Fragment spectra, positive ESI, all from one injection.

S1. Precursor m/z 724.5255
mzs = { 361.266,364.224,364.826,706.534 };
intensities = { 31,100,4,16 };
assignment = ["","C17H35NO5P+","",""]
ID: A weak lead: PE 36:3, C41H76NO8P, [M+H-H2O]+. This scan alone may not settle the call. RT 2567 s.

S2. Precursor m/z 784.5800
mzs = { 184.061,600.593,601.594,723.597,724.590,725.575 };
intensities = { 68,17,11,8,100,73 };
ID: Best ion formula, uncertain: C44H83NO8P+. RT 2573 s.

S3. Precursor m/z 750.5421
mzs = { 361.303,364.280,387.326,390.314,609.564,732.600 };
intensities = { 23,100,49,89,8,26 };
assignment = ["","","C26H43O2+","","",""]
ID: Best ion formula, uncertain: C43H77NO7P+. This scan alone may not settle the call. RT 2588 s.

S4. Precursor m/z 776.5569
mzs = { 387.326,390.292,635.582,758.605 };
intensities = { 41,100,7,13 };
assignment = ["C26H43O2+","","",""]
ID: Best ion formula, uncertain: C45H79NO7P+. This scan alone may not settle the call. RT 2596 s.

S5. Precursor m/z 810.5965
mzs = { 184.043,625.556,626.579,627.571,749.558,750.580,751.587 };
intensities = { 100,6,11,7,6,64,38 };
assignment = ["","C42H73O3+ (C4H12NO5P lost)","","C42H75O3+ (C4H10NO5P lost)","","C44H81NO6P+ (C2H4O2 lost)","C44H82NO6P+•"]
ID: C46H85NO8P+; most likely C46H84NO8P as [M+H]+. No structure assigned. RT 2597 s.

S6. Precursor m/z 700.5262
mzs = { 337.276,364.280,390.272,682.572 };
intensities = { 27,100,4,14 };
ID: Best ion formula, uncertain: C39H75NO7P+. RT 2611 s.

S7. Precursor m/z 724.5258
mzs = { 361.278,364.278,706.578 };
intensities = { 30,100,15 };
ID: Best ion formula, uncertain: C41H75NO7P+. This scan alone may not settle the call. RT 2629 s.

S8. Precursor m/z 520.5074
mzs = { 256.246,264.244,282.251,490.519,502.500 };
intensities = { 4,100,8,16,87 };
assignment = ["","","","","C34H64NO+ (H2O lost)"]
ID: Probably Cer 34:1;O2, C34H67NO3, as [M+H-H2O]+. This scan alone may not settle the call. RT 2633 s.

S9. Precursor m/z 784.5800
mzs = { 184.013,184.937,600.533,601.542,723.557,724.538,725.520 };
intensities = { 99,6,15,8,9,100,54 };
assignment = ["","","C39H70NO3+ (C5H13O5P lost)","","","C42H77O7P+•",""]
ID: C44H83NO8P+; most likely C44H82NO8P as [M+H]+. No structure assigned. This scan alone may not settle the call. RT 2637 s.

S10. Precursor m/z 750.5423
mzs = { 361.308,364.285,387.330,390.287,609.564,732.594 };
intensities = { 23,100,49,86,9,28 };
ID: Composition C43H77NO7P+; not identified further. This scan alone may not settle the call. RT 2650 s.

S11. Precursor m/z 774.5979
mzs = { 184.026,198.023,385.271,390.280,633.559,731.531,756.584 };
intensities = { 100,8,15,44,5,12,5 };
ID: Best ion formula, uncertain: C43H85NO8P+. This scan alone may not settle the call. RT 2651 s.

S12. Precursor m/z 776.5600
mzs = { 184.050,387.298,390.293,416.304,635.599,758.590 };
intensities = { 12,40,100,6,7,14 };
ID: Best ion formula, uncertain: C45H79NO7P+. This scan alone may not settle the call. RT 2657 s.

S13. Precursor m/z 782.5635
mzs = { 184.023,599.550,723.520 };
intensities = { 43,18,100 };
assignment = ["C7H6NO5+","C37H76O3P+ (C5H6NNaO5 lost)",""]
ID: Composition C42H82NNaO8P+; not identified further. Likely class: Glycerophospholipids. This scan alone may not settle the call. RT 2668 s.

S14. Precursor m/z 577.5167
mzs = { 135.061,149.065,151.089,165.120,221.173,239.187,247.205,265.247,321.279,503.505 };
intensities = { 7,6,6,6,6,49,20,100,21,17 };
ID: Best ion formula, uncertain: C37H69O4+. RT 2671 s.

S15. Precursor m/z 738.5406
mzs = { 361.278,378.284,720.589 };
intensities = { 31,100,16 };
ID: Best ion formula, uncertain: C42H77NO7P+. RT 2672 s.

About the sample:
Organism or sample type: Homo sapiens
MS platform: LTQ Orbitrap Velos
Study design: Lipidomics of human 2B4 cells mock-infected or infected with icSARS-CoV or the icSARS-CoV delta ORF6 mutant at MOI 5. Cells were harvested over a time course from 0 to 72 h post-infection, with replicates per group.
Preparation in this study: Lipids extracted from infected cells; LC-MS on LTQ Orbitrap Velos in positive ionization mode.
Material: cells
Dose: MOI 5
Strain: 2B4
Method: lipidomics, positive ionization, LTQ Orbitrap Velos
Time: 12 h post-infection
Treatment: icSARS-CoV delta ORF6 mutant infection
Project: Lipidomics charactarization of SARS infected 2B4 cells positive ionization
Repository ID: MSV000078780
